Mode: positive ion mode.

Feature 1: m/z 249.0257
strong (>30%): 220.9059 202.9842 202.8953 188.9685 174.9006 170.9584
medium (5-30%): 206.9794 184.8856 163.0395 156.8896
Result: Likely inorganic or metal-containing ion. The spectrum may be mixed. It comes off at 817 s. Collision energy 32.

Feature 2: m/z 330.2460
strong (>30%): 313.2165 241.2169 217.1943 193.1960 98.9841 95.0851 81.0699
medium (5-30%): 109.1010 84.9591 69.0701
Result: By mass alone: 109.1010 C8H13+, 95.0851 C7H11+, 81.0699 C6H9+, 69.0701 C5H9+. No formula scored well. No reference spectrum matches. It comes off at 816 s. Collision energy 32.

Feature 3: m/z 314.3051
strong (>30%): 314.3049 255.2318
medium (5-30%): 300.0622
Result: Ion formula C19H40NO2+; adduct and structure open. This scan alone may not settle the call. It comes off at 816 s. Collision energy 32.
Peaks:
m/z 255.2318 C16H31O2+
m/z 314.3049 C19H40NO2+ precursor

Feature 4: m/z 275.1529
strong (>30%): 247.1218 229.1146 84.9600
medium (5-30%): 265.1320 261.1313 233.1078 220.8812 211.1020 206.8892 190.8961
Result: Likely metal adduct ion. The spectrum may be mixed. It comes off at 818 s. Collision energy 32.

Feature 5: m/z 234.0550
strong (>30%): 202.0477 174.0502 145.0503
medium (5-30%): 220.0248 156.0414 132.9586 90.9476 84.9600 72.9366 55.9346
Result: No formula scored well. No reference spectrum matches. It comes off at 819 s. Collision energy 32.

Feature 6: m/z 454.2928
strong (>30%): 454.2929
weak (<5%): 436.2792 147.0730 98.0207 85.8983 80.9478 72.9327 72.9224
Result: Ion formula C26H41NNaO4+; adduct and structure open. This ion alone may not settle the call. It comes off at 817 s. Collision energy 32.

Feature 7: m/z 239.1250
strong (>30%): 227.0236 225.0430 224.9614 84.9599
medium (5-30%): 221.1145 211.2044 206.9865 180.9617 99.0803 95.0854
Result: Likely metal adduct ion. The spectrum may be mixed. It comes off at 816 s. Collision energy 32.

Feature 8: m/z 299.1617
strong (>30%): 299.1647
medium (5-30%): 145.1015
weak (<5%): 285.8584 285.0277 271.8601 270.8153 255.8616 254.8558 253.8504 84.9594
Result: By mass alone: 145.1015 C11H13+. No formula scored well. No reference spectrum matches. It comes off at 817 s. Collision energy 32.

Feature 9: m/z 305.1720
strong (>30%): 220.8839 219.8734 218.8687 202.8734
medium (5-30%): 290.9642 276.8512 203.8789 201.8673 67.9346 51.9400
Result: Tentative composition C16H26NaO4+. This ion alone may not settle the call. Some main peaks are unassigned, so the spectrum may be mixed. The spectrum may be mixed. It comes off at 818 s. Collision energy 32.

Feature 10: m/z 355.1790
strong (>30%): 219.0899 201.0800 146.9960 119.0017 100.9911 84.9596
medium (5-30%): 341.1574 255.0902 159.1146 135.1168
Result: Likely calcium adduct ion: CaC17H31O5+. It comes off at 819 s. Collision energy 32.

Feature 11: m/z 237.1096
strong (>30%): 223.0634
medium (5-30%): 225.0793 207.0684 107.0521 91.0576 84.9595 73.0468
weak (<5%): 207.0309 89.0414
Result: Likely siloxane background ion. The spectrum may be mixed. It comes off at 816 s. Collision energy 32.

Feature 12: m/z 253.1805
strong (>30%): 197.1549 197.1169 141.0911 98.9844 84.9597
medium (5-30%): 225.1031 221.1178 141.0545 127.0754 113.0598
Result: C15H25O3+; most likely C15H24O3 as [M+H]+. No structure assigned. The spectrum may be mixed. It comes off at 818 s. Collision energy 32.
Peaks:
m/z 113.0598 C6H9O2+
m/z 127.0754 C7H11O2+
m/z 141.0545 C7H9O3+
m/z 141.0911 C8H13O2+
m/z 197.1169 C11H17O3+

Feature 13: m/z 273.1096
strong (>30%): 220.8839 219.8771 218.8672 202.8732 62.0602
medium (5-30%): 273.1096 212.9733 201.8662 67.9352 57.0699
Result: Likely inorganic or metal-containing ion. This scan alone may not settle the call. The spectrum may be mixed. It comes off at 818 s. Collision energy 32.

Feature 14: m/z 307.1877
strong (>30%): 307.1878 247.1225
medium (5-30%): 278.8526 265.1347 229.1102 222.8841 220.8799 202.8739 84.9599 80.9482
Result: Tentative composition C16H28NaO4+. This ion alone may not settle the call. Some main peaks are unassigned, so the spectrum may be mixed. It comes off at 818 s. Collision energy 32.

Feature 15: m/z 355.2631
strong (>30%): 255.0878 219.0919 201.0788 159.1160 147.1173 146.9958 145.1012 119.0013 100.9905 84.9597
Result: By mass alone: 147.1173 C11H15+, 145.1012 C11H13+. No formula scored well. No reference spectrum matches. It comes off at 817 s. Collision energy 32.

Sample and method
Source: Homo sapiens
MS platform: Thermo Q Exactive HF-X Orbitrap
Sample: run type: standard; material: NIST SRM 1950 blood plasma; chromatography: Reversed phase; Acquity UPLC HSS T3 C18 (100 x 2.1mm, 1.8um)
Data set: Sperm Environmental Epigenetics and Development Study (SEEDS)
